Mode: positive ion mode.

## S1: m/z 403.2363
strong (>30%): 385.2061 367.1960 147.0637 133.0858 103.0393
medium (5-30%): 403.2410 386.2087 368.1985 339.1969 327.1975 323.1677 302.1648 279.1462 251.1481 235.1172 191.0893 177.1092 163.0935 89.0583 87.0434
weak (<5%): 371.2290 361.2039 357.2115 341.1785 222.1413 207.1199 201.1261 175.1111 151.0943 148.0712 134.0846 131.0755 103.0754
Reads as metal adduct ion. Estimated probability 0.55. RT = 153 s

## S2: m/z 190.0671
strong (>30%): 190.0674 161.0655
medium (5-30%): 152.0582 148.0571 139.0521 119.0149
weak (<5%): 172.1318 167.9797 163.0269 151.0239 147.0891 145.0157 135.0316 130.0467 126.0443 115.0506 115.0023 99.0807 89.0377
Precursor loses C2H2O to 148.0571. Small ions: 89.0377 C7H5+. RT = 148 s

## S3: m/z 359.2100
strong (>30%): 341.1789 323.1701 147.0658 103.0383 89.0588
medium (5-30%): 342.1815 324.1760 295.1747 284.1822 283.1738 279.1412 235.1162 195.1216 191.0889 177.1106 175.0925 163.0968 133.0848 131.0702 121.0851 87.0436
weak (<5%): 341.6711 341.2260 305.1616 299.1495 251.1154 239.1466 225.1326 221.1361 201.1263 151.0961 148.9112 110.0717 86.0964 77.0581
Reads as magnesium adduct ion (MgC17H35O4S+). This scan alone may not settle the call. Estimated probability 0.79. RT = 146 s

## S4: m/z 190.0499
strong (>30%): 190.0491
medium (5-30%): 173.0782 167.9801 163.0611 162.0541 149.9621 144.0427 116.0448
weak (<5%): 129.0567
The ion is C10H8NO3+. This scan alone may not settle the call. RT = 127 s

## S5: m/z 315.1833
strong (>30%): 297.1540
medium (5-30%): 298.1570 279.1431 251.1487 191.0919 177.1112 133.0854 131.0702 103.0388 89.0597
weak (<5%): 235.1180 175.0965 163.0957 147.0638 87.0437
Reads as magnesium adduct ion (MgC15H31O3S+). Estimated probability 0.50. RT = 138 s

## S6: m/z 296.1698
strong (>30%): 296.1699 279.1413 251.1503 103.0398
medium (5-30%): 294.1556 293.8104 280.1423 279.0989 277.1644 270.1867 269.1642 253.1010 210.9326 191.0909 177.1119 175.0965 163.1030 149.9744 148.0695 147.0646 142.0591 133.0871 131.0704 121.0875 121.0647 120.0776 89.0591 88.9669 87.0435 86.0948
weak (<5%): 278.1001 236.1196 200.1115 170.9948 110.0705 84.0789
Ion formula probably C11H23N5NaO3+. The call may need more than this one scan. Estimated probability 0.64. RT = 153 s.
Peak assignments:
- 296.1699 C11H23N5NaO3+ precursor
- 279.1413 C11H20N4NaO3+
- 200.1115 C5H15N5NaO2+
- 191.0909 C7H12N4NaO+
- 147.0646 C5H8N4Na+
- 142.0591 C3H9N3NaO2+
- 131.0704 C6H11O3+
- 121.0875 C8H11N+•
- 121.0647 C8H9O+
- 120.0776 C6H11NNa+
- 110.0705 C5H8N3+
- 87.0435 C4H7O2+

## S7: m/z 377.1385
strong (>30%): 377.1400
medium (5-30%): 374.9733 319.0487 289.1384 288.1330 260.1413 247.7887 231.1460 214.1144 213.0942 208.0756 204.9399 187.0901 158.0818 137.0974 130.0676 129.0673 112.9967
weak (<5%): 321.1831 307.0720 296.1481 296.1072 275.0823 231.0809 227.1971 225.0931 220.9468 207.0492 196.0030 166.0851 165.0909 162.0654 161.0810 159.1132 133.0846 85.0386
Precursor loses C6H10O4 to 231.0809. RT = 143 s

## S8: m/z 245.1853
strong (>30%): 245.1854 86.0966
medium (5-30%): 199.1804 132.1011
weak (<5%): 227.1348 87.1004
[M+H]+ of C12H24N2O3; probably H-Ile-Leu-OH, CCC(C)C(N)C(=O)NC(CC(C)C)C(=O)O or a near isomer. Likely class: Carboxylic acids and derivatives. Estimated probability 0.78. RT = 142 s.
Peak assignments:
- 245.1854 C12H25N2O3+ precursor
- 199.1804 C11H23N2O+
- 132.1011 C6H14NO2+
- 86.0966 C5H12N+
Structure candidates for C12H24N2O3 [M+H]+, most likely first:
- Leucylleucine, CC(C)CC(N)C(=O)NC(CC(C)C)C(=O)O, p=0.30
- H-Leu-Ile-OH, CCC(C)C(NC(=O)C(N)CC(C)C)C(=O)O, p=0.08
- H-Ile-Leu-OH, CCC(C)C(N)C(=O)NC(CC(C)C)C(=O)O, p=0.06
- Isoleucylisoleucine, CCC(C)C(N)C(=O)NC(C(=O)O)C(C)CC, p=0.04
- not listed, p=0.52

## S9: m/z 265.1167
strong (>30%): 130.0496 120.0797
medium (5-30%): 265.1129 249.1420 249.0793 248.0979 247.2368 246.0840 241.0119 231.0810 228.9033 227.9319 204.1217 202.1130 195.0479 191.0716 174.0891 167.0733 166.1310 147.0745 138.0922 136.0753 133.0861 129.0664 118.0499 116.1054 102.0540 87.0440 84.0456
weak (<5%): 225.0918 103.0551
C13H17N2O4+; most likely C13H16N2O4 as [M+H]+. No structure assigned. This scan alone may not settle the call. Estimated probability 0.73. RT = 138 s.
Peak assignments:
- 136.0753 C8H10NO+
- 130.0496 C5H8NO3+
- 129.0664 C5H9N2O2+
- 120.0797 C8H10N+
- 118.0499 C4H8NO3+
- 102.0540 C4H8NO2+
- 87.0440 C4H7O2+

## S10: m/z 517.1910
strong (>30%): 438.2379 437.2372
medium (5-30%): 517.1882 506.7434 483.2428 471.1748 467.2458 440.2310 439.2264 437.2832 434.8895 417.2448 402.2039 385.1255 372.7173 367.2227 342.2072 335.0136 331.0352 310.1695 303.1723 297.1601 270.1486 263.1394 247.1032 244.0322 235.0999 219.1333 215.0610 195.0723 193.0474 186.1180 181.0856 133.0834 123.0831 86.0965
Ion formula probably C18H38NaO13S+. Another ion of the same compound would help confirm this. RT = 151 s

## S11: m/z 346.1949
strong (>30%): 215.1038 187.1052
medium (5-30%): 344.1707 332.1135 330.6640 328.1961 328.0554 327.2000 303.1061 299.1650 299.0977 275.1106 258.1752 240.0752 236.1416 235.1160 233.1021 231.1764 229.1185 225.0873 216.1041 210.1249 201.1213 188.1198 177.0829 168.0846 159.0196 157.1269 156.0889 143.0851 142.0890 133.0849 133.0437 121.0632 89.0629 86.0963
Small ions: 143.0851 C11H11+, 86.0963 C5H12N+. Possible markers: 86.0963 (leucine or isoleucine immonium). RT = 152 s

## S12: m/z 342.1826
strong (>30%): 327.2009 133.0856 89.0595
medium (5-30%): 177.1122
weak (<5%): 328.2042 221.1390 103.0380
Reads as magnesium adduct ion (MgC18H28N3S+). Estimated probability 0.64. RT = 147 s

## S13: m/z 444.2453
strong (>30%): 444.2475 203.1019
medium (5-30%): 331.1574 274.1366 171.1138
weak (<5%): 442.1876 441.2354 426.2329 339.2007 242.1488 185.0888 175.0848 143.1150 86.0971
Unknown. RT = 128 s

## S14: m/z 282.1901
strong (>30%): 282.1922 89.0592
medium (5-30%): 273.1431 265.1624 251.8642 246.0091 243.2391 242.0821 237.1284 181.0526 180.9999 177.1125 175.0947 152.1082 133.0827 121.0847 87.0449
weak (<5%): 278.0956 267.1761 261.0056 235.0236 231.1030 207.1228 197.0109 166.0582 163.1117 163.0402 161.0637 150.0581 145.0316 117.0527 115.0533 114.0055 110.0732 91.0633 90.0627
Ion formula probably C12H28NO6+. This scan alone may not settle the call. RT = 152 s

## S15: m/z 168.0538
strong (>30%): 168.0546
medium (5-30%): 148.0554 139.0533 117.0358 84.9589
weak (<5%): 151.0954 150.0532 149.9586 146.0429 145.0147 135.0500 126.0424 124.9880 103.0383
Precursor loses C2H2O to 126.0424. RT = 140 s

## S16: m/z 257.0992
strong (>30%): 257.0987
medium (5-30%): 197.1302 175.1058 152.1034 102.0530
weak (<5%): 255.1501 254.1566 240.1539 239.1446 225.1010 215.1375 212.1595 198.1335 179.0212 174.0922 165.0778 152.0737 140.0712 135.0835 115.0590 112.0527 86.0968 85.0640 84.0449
Unassigned. RT = 136 s

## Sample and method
Species: Homo sapiens
Mass spectrometer: maXis
Study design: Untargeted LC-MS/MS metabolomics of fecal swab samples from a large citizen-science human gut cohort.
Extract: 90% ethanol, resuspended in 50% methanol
Clinical group: unhealthy (not otherwise specified)
Material: feces
Title: AmericanGut3K dataset
